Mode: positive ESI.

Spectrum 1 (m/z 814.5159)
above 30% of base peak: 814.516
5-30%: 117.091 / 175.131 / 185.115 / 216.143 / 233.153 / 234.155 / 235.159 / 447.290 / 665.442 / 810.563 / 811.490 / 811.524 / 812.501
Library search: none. No confident formula. RT 9.5 min.

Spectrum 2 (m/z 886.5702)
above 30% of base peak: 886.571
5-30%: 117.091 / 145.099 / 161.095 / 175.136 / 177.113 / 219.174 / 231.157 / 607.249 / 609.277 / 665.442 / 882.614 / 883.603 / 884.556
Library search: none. No confident formula. Small ions: 117.091 C6H13O2+. RT 9.5 min.

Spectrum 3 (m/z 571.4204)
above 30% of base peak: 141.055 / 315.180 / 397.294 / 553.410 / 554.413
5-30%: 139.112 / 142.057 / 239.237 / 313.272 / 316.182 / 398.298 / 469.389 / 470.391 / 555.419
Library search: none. No confident formula. Mass differences fit H2O to 553.410. Small ions: 141.055 C7H9O3+, 139.112 C9H15O+. RT 9.6 min.

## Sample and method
Organism or sample type: Cyanobacteria
MS platform: maXis
Title: Cyanobacteria Plate 32 33 34
Keywords: cyanobacterial extracts
